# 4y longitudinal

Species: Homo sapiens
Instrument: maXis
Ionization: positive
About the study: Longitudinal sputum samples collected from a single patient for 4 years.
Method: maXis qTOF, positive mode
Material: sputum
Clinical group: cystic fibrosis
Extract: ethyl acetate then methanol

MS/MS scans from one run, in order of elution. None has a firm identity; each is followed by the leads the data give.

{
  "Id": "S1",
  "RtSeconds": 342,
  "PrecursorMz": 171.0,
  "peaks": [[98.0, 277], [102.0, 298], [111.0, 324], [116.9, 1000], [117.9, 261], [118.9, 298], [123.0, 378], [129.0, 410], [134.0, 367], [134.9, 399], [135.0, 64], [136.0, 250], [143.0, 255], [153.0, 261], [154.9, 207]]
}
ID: Likely inorganic or metal-containing ion.

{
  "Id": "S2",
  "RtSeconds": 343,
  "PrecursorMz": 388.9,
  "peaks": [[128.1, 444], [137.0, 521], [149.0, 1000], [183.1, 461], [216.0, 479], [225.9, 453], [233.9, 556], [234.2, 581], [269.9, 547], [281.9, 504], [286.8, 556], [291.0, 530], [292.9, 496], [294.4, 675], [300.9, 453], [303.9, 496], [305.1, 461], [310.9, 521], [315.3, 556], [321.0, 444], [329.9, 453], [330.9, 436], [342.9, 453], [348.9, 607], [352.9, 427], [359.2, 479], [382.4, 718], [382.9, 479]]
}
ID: Likely inorganic or metal-containing ion.

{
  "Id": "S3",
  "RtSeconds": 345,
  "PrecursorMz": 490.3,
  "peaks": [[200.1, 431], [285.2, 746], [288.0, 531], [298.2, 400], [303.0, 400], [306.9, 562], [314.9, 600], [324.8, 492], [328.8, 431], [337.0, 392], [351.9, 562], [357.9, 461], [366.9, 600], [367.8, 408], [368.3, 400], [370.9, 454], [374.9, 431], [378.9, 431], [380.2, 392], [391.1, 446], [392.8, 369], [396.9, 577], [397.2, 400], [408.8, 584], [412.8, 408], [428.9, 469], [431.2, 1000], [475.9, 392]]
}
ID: Ion formula probably C22H46NNaO7P+. This ion alone may not settle the call.

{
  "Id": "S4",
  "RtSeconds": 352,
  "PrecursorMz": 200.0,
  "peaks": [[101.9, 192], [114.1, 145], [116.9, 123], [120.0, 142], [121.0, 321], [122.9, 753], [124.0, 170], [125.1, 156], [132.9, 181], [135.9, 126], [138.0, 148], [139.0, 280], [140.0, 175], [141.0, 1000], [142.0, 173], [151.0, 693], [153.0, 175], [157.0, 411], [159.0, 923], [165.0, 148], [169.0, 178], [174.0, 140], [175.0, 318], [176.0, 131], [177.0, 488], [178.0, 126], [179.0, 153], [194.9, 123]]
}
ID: Likely inorganic or metal-containing ion.

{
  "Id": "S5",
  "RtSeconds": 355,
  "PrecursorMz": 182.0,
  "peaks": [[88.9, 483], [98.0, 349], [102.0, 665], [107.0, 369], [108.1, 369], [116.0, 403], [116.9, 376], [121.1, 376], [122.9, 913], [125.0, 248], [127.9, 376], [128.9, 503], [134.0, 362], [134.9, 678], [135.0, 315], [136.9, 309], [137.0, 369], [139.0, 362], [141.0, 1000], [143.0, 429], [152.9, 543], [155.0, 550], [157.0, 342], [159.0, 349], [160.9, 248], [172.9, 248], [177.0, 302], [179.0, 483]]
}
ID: Likely inorganic or metal-containing ion.

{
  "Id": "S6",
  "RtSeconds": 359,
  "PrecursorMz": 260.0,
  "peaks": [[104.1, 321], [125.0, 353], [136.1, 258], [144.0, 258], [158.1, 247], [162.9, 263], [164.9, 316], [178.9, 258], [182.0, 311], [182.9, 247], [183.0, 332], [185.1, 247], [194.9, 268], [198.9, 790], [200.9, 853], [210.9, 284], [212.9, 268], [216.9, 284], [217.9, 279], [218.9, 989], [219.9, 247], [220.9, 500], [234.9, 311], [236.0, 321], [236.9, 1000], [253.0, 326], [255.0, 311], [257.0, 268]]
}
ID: Likely inorganic or metal-containing ion.

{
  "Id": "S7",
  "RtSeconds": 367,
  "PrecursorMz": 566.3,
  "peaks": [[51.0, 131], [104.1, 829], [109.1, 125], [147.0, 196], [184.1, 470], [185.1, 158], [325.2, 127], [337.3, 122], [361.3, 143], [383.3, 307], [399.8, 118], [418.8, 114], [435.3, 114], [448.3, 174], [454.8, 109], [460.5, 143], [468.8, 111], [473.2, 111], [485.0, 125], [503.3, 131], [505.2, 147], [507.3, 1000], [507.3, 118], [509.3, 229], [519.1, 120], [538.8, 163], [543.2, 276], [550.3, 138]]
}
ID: Ion formula probably C28H50NNaO7P+. This ion alone may not settle the call.

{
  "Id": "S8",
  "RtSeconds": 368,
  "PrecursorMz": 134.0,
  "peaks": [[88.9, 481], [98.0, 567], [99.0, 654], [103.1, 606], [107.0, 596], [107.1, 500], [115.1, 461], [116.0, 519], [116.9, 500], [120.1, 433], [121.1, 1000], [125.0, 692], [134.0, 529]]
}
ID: Likely inorganic or metal-containing ion. This scan alone may not settle the call.

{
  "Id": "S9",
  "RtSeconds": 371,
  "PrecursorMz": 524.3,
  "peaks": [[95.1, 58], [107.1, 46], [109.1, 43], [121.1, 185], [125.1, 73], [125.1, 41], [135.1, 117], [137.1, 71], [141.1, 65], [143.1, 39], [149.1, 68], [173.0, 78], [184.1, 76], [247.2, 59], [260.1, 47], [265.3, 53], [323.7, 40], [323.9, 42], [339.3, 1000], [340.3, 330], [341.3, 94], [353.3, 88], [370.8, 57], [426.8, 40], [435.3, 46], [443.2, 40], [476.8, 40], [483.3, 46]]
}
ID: Ion formula probably C24H47NO9P+.

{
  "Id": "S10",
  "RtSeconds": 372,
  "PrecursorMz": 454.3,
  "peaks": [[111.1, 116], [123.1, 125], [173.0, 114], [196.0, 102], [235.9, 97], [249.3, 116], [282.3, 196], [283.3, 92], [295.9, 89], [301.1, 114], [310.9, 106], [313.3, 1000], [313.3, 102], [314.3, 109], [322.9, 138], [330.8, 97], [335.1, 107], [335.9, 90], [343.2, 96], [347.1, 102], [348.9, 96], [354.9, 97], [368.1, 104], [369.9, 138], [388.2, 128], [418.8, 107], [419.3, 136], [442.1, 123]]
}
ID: Composition C21H45NO7P+; not identified further. This scan alone may not settle the call.

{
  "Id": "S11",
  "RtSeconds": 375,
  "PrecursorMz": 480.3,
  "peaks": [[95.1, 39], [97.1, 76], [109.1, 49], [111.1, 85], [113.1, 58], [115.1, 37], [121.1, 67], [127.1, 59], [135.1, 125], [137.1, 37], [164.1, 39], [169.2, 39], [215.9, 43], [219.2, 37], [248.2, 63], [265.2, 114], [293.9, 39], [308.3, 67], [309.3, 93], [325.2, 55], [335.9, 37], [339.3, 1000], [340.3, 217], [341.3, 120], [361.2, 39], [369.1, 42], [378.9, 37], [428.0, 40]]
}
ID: Ion formula probably C23H47NO7P+.

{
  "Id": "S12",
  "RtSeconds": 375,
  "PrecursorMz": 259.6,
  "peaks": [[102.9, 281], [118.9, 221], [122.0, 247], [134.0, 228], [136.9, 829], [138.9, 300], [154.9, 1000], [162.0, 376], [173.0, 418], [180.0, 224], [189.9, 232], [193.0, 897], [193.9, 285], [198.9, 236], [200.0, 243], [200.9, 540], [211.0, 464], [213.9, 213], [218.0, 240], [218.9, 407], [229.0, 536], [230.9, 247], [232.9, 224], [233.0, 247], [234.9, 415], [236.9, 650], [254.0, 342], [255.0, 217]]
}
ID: Likely inorganic or metal-containing ion.

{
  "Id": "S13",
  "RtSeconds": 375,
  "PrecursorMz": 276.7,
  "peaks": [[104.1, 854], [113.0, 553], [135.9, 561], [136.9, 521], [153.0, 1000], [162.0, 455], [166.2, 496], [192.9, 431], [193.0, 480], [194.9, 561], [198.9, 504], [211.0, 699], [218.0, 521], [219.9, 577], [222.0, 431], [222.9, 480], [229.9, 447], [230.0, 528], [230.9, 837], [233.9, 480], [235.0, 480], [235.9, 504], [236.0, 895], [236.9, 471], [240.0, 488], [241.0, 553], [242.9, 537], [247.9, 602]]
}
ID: Likely inorganic or metal-containing ion.

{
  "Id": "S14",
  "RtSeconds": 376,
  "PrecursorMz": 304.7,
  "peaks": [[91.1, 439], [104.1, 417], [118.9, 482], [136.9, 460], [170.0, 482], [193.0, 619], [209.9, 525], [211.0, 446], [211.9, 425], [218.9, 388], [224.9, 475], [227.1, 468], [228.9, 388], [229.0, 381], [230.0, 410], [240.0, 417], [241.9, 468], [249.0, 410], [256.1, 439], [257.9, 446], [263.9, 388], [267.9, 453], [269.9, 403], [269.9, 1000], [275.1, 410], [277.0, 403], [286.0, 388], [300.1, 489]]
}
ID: Likely inorganic or metal-containing ion.

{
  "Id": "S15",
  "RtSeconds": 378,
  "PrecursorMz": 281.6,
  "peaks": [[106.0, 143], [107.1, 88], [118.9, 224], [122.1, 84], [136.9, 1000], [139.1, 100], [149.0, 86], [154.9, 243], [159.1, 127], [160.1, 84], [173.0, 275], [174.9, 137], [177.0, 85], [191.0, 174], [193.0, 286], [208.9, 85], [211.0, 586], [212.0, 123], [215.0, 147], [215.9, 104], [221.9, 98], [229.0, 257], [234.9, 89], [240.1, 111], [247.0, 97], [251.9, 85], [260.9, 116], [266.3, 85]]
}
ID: Likely inorganic or metal-containing ion.

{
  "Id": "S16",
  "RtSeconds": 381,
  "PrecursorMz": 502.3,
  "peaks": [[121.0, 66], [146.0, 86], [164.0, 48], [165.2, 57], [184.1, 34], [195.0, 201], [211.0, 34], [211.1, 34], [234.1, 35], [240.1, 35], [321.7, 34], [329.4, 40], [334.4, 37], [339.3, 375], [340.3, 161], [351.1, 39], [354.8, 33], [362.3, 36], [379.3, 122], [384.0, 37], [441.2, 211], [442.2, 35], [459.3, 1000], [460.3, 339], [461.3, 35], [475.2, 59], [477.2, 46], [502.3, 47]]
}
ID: Composition C23H46NNaO7P+; not identified further.

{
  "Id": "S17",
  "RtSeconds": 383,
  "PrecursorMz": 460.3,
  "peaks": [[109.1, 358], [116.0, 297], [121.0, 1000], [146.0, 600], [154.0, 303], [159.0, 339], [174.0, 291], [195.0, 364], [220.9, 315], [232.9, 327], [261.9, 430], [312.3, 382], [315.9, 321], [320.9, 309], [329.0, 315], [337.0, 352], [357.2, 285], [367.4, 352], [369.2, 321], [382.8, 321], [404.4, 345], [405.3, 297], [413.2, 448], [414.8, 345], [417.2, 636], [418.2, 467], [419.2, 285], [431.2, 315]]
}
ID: Ion formula probably C21H44NNaO6P+. This ion alone may not settle the call.

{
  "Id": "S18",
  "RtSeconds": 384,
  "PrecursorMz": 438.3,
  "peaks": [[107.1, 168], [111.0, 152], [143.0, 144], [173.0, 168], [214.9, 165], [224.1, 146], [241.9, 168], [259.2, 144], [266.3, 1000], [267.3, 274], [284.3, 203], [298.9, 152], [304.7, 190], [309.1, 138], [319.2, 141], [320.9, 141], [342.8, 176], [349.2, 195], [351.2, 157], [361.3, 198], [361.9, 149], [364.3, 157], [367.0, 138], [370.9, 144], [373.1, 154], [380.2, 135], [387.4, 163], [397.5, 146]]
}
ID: Ion formula probably C21H45NO6P+. This scan alone may not settle the call.

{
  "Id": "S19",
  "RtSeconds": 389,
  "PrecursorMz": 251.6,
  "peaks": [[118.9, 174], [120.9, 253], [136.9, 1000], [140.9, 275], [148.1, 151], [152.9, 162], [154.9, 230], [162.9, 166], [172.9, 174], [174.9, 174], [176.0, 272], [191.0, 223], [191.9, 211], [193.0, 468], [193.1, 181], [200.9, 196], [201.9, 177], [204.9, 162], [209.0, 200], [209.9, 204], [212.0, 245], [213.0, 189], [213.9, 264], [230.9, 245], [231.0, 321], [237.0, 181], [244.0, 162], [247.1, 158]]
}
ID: Likely inorganic or metal-containing ion.
